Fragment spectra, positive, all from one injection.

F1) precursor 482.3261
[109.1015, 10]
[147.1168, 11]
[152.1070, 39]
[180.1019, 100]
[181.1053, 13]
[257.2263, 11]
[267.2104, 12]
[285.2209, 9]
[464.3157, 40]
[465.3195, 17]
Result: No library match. Candidate ion formulas, none certain: C30H44NO4+ (score 0.76, explains 90%); C23H49NO7P+ (score 0.22, explains 85%). Under C30H44NO4+: fragments: 464.3157 C30H42NO3+, 285.2209 C20H29O+, 267.2104 C20H27+, 257.2263 C19H29+, 180.1019 C10H14NO2+, 152.1070 C9H14NO+, 147.1168 C11H15+, 109.1015 C8H13+. Mass differences fit H2O to 464.3157. Elutes at 5.6 min.

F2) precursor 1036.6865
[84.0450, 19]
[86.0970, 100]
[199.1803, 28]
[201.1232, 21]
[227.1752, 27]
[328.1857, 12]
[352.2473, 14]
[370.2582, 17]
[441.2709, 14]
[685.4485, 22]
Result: Ion C53H94N7O13+, likely [M+H]+ of C53H93N7O13; structure open. Likely class: Peptidomimetics. Estimated probability 0.99. Elutes at 5.8 min.
Chance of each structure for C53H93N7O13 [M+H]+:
- Surfactin C, CC(C)CCCCCCCCCC1CC(O)=NC(CCC(=O)O)C(O)=NC(CC(C)C)C(O)=NC(CC(C)C)C(O)=NC(C(C)C)C(O)=NC(CC(=O)O)C(O)=NC(CC(C)C)C(O)=NC(CC(C)C)C(=O)O1, p=0.30
- CCCCCCCCCCCCC1CC(=O)NC(CCC(=O)O)C(=O)NC(CC(C)C)C(=O)NC(CC(C)C)C(=O)NC(C(C)C)C(=O)NC(CC(=O)O)C(=O)NC(CC(C)C)C(=O)NC(CC(C)C)C(=O)O1, p=0.15
- CC(C)CCCCCCCCCCC1OC(=O)C(CC(C)C)NC(=O)C(CC(C)C)NC(=O)C(CC(=O)O)NC(=O)C(C(C)C)NC(=O)C(CC(C)C)NC(=O)C(CC(C)C)NC(=O)C(CCC(=O)O)NC1=O, p=0.07
- CCC(C)CCCCCCCCC1CC(O)=NC(CCC(=O)O)C(O)=NC(CC(C)C)C(O)=NC(CC(C)C)C(O)=NC(C(C)C)C(O)=NC(CC(=O)O)C(O)=NC(CC(C)C)C(O)=NC(CC(C)C)C(=O)O1, p=0.06
- CCC(C)CCCCCCCCC1CC(=O)NC(CCC(=O)O)C(=O)NC(CC(C)C)C(=O)NC(CC(C)C)C(=O)NC(C(C)C)C(=O)NC(CC(=O)O)C(=O)NC(CC(C)C)C(=O)NC(C(C)CC)C(=O)O1, p=0.05
- other, p=0.37
Assigned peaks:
- 352.2473 C16H30N7O2+
- 227.1752 C12H23N2O2+
- 201.1232 C9H17N2O3+
- 199.1803 C11H23N2O+
- 86.0970 C5H12N+
- 84.0450 C4H6NO+

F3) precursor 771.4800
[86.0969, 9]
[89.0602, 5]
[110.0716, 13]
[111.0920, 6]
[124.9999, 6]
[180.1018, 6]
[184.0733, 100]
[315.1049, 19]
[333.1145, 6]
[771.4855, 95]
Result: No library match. Formula: undetermined. By mass alone: 111.0920 C6H11N2+, 110.0716 C5H8N3+, 86.0969 C5H12N+. Elutes at 6.0 min.

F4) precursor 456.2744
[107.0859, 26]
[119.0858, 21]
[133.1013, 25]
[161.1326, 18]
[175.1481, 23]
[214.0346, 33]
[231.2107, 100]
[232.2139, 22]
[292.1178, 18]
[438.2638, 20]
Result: Tentative composition C27H38NO5+. Estimated probability 0.89. Elutes at 5.4 min.
Assigned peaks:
- 438.2638 C27H36NO4+ (H2O lost)
- 292.1178 C15H18NO5+ (C12H20 lost)
- 231.2107 C17H27+
- 175.1481 C13H19+
- 161.1326 C12H17+
- 133.1013 C10H13+
- 119.0858 C9H11+
- 107.0859 C8H11+

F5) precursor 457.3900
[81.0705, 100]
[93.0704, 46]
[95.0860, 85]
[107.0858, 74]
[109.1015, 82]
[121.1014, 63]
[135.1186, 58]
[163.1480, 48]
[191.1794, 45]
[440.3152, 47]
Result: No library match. Candidate ion formulas, none certain: C27H53O5+ (score 0.28, explains 81%). By mass alone: 163.1480 C12H19+, 121.1014 C9H13+, 109.1015 C8H13+, 107.0858 C8H11+, 95.0860 C7H11+, 93.0704 C7H9+, 81.0705 C6H9+. Elutes at 6.0 min.

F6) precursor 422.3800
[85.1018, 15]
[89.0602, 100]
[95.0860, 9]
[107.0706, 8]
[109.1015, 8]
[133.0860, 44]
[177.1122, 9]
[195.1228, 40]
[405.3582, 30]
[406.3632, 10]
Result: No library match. Formula: undetermined. By mass alone: 133.0860 C6H13O3+, 109.1015 C8H13+, 107.0706 C4H11O3+, 95.0860 C7H11+, 89.0602 C4H9O2+, 85.1018 C6H13+. Elutes at 5.9 min.

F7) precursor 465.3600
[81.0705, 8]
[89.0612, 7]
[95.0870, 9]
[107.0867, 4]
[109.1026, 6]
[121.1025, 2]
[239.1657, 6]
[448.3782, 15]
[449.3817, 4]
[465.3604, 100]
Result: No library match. Formula: undetermined. By mass alone: 81.0705 C6H9+. Elutes at 6.1 min.

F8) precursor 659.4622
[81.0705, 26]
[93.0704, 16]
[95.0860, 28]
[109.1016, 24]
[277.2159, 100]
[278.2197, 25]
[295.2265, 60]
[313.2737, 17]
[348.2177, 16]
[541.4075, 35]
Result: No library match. Formula: undetermined. By mass alone: 109.1016 C8H13+, 95.0860 C7H11+, 93.0704 C7H9+, 81.0705 C6H9+. Elutes at 6.1 min.

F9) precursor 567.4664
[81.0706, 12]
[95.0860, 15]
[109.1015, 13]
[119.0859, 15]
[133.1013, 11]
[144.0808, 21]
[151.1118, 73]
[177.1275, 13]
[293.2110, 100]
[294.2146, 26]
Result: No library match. Formula: undetermined. By mass alone: 144.0808 C10H10N+, 133.1013 C10H13+, 119.0859 C9H11+, 109.1015 C8H13+, 95.0860 C7H11+, 81.0706 C6H9+. Elutes at 6.2 min.

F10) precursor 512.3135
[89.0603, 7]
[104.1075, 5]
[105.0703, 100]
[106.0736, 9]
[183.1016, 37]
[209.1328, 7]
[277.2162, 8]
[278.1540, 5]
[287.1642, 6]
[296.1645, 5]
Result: Tentative composition C34H42NO3+. Estimated probability 0.68. Elutes at 5.6 min.
Assigned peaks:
- 296.1645 C19H22NO2+
- 287.1642 C18H23O3+
- 278.1540 C19H20NO+
- 277.2162 C18H29O2+
- 209.1328 C16H17+
- 183.1016 C10H15O3+
- 105.0703 C8H9+

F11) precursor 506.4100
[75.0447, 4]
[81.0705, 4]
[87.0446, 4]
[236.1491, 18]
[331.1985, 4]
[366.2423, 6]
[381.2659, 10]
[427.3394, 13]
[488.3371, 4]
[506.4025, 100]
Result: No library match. Formula: undetermined. By mass alone: 87.0446 C4H7O2+, 81.0705 C6H9+, 75.0447 C3H7O2+. Elutes at 6.0 min.

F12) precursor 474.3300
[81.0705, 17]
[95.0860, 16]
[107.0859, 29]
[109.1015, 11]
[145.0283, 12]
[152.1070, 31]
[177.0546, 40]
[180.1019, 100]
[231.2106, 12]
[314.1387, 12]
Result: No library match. Formula: undetermined. By mass alone: 109.1015 C8H13+, 107.0859 C8H11+, 95.0860 C7H11+, 81.0705 C6H9+. Elutes at 5.6 min.

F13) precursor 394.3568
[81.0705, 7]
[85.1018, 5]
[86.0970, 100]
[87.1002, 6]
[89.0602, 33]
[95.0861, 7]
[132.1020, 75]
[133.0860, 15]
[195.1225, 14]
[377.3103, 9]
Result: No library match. Formula: undetermined. By mass alone: 133.0860 C6H13O3+, 132.1020 C6H14NO2+, 95.0861 C7H11+, 89.0602 C4H9O2+, 86.0970 C5H12N+, 85.1018 C6H13+, 81.0705 C6H9+. Elutes at 5.7 min.

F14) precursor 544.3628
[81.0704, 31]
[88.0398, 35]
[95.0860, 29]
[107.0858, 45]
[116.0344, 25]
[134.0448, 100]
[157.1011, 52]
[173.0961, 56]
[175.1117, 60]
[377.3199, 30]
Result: Ion C32H50NO6+, likely [M+H]+ of C32H49NO6; structure open. Estimated probability 0.90. Elutes at 5.4 min.
Assigned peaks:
- 377.3199 C28H41+ (C4H9NO6 lost)
- 175.1117 C12H15O+
- 173.0961 C12H13O+
- 157.1011 C12H13+
- 134.0448 C4H8NO4+
- 116.0344 C4H6NO3+
- 107.0858 C8H11+
- 95.0860 C7H11+
- 88.0398 C3H6NO2+
- 81.0704 C6H9+

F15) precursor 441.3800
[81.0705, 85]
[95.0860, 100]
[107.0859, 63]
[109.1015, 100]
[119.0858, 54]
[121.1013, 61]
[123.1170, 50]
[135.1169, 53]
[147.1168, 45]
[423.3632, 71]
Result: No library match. Candidate ion formulas, none certain: C24H49N4O3+ (score 0.38, explains 94%). By mass alone: 147.1168 C11H15+, 135.1169 C10H15+, 123.1170 C9H15+, 121.1013 C9H13+, 119.0858 C9H11+, 109.1015 C8H13+, 107.0859 C8H11+, 95.0860 C7H11+, 81.0705 C6H9+. Elutes at 6.1 min.

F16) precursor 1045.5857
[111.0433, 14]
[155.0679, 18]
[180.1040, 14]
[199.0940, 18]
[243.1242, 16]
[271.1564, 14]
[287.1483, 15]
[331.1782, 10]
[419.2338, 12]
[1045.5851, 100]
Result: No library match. Formula: undetermined. Elutes at 5.5 min.

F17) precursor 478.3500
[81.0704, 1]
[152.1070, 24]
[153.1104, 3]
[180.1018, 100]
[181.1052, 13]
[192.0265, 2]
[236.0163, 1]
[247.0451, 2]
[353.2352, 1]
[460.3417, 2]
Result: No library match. Candidate ion formulas, none certain: C26H49NNaO5+ (score 0.09, explains 70%). Elutes at 5.6 min.

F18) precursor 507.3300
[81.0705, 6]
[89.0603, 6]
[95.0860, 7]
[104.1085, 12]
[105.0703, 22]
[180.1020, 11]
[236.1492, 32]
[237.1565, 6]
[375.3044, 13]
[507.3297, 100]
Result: Ion C27H48NaO7+, likely [M+Na]+ of C27H48O7; structure open. Another ion of the same compound would help confirm this. Estimated probability 0.74. Elutes at 5.5 min.
Assigned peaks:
- 507.3297 C27H48NaO7+ precursor
- 105.0703 C8H9+
- 95.0860 C7H11+
- 81.0705 C6H9+

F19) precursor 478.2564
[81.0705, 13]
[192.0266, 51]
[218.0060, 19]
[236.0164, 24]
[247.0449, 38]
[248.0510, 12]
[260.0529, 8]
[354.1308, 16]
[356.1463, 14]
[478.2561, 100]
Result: Tentative composition C27H37NNaO5+. Another ion of the same compound would help confirm this. Estimated probability 0.87. Elutes at 5.4 min.
Assigned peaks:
- 478.2561 C27H37NNaO5+ precursor
- 356.1463 C18H23NNaO5+ (C9H14 lost)
- 354.1308 C18H21NNaO5+ (C9H16 lost)
- 260.0529 C11H11NNaO5+
- 247.0449 C10H10NNaO5+•
- 218.0060 C8H5NNaO5+
- 192.0266 C7H7NNaO4+
- 81.0705 C6H9+

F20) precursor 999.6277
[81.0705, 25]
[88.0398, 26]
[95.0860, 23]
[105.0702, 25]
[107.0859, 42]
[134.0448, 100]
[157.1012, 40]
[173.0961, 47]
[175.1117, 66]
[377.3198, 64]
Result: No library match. Formula: undetermined. By mass alone: 157.1012 C12H13+, 107.0859 C8H11+, 105.0702 C8H9+, 95.0860 C7H11+, 88.0398 C3H6NO2+, 81.0705 C6H9+. Elutes at 5.5 min.

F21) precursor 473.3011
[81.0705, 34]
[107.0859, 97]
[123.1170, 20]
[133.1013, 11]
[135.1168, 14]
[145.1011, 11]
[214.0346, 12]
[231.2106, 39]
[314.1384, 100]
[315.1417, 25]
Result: Tentative composition C27H41N2O5+. Another ion of the same compound would help confirm this. Estimated probability 0.84. Elutes at 5.4 min.
Assigned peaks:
- 314.1384 C18H20NO4+ (C9H21NO lost)
- 231.2106 C17H27+
- 145.1011 C11H13+
- 135.1168 C10H15+
- 133.1013 C10H13+
- 123.1170 C9H15+
- 107.0859 C8H11+
- 81.0705 C6H9+

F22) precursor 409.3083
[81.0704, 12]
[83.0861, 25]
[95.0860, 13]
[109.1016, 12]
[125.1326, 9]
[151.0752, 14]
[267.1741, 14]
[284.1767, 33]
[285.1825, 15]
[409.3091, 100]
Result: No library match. Formula: undetermined. By mass alone: 125.1326 C9H17+, 109.1016 C8H13+, 95.0860 C7H11+, 83.0861 C6H11+, 81.0704 C6H9+. Elutes at 5.9 min.

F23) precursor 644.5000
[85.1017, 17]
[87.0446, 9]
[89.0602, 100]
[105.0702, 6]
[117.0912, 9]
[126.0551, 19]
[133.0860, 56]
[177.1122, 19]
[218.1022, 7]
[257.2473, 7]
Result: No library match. Formula: undetermined. By mass alone: 133.0860 C6H13O3+, 126.0551 C6H8NO2+, 117.0912 C6H13O2+, 105.0702 C8H9+, 89.0602 C4H9O2+, 87.0446 C4H7O2+, 85.1017 C6H13+. Elutes at 5.5 min.

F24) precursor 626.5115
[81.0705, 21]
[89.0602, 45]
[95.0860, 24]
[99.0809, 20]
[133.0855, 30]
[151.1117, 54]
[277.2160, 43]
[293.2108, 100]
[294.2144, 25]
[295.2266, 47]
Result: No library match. Candidate ion formulas, none certain: C33H73NO7P+ (score 0.09, explains 88%). By mass alone: 99.0809 C6H11O+, 95.0860 C7H11+, 89.0602 C4H9O2+, 81.0705 C6H9+. Elutes at 5.9 min.

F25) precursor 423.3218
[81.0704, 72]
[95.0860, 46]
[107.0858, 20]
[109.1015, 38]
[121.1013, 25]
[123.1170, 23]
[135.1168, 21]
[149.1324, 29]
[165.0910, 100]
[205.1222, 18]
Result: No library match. Formula: undetermined. By mass alone: 149.1324 C11H17+, 135.1168 C10H15+, 123.1170 C9H15+, 121.1013 C9H13+, 109.1015 C8H13+, 107.0858 C8H11+, 95.0860 C7H11+, 81.0704 C6H9+. Elutes at 6.0 min.

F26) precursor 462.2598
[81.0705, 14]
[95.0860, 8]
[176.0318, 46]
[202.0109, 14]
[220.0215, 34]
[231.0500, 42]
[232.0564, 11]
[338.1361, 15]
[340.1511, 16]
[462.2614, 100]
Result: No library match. Candidate ion formulas, none certain: C20H42NNaO7P+ (score 0.59, explains 93%). Top candidate: [M+Na]+ of C20H42NO7P. Under C20H42NNaO7P+: assigned ions: 340.1511 C11H28NNaO7P+, 95.0860 C7H11+, 81.0705 C6H9+. Elutes at 5.7 min.

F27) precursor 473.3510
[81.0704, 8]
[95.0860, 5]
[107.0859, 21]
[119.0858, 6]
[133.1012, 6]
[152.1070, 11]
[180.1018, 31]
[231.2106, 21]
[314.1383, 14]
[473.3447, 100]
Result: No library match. Formula: undetermined. By mass alone: 133.1012 C10H13+, 119.0858 C9H11+, 107.0859 C8H11+, 95.0860 C7H11+, 81.0704 C6H9+. Elutes at 5.5 min.

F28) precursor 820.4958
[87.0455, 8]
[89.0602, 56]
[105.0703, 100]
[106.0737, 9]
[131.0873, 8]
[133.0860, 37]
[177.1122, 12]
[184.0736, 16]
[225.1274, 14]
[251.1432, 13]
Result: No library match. Formula: undetermined. By mass alone: 133.0860 C6H13O3+, 105.0703 C8H9+, 89.0602 C4H9O2+. Elutes at 5.6 min.

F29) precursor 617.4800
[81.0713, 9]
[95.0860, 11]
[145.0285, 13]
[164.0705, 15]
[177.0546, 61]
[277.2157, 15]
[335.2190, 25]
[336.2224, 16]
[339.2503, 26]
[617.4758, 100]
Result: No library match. Formula: undetermined. By mass alone: 95.0860 C7H11+. Elutes at 6.1 min.

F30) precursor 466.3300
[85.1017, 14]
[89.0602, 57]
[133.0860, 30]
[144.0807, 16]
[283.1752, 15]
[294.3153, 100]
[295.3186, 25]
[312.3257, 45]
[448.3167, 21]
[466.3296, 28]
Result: A weak lead: LPE O-18:1, C23H48NO6P, [M+H]+. Estimated probability 0.59. Elutes at 5.5 min.
Assigned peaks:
- 466.3296 C23H49NO6P+ precursor
- 312.3257 C20H42NO+ (C3H7O5P lost)
- 294.3153 C20H40N+ (C3H9O6P lost)
- 144.0807 C10H10N+
- 85.1017 C6H13+

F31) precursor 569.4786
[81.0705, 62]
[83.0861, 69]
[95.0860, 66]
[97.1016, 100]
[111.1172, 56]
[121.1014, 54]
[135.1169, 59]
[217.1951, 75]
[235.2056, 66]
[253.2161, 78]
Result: Ion C34H65O6+, likely [M+H]+ of C34H64O6; structure open. Estimated probability 0.82. Elutes at 5.8 min.
Assigned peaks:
- 253.2161 C16H29O2+
- 235.2056 C16H27O+
- 217.1951 C16H25+
- 135.1169 C10H15+
- 121.1014 C9H13+
- 111.1172 C8H15+
- 97.1016 C7H13+
- 95.0860 C7H11+
- 83.0861 C6H11+
- 81.0705 C6H9+

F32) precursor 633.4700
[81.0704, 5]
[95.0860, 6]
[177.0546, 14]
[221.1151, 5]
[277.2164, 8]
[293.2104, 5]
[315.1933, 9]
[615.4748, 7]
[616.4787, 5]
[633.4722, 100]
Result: Tentative composition C36H66NaO7+. Another ion of the same compound would help confirm this. Estimated probability 0.83. Elutes at 6.1 min.
Assigned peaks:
- 633.4722 C36H66NaO7+ precursor
- 315.1933 C18H28NaO3+
- 293.2104 C16H30NaO3+
- 277.2164 C18H29O2+
- 221.1151 C11H18NaO3+
- 177.0546 C10H9O3+
- 95.0860 C7H11+
- 81.0704 C6H9+

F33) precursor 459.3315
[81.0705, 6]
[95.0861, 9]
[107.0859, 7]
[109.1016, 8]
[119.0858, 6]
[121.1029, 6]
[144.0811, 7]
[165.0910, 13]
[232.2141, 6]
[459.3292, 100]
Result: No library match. Formula: undetermined. By mass alone: 144.0811 C10H10N+, 119.0858 C9H11+, 109.1016 C8H13+, 107.0859 C8H11+, 95.0861 C7H11+, 81.0705 C6H9+. Elutes at 5.4 min.

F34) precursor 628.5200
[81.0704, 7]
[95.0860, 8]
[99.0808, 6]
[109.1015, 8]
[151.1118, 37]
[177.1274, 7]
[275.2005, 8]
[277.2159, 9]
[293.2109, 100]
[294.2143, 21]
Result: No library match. Formula: undetermined. By mass alone: 109.1015 C8H13+, 99.0808 C6H11O+, 95.0860 C7H11+, 81.0704 C6H9+. Elutes at 6.1 min.

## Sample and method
Organism or sample type: Zea mays
Acquired on: Q-Exactive
Method: Q-Exactive LC-MS/MS
Health: infected
Dataset: 3D-Maize I
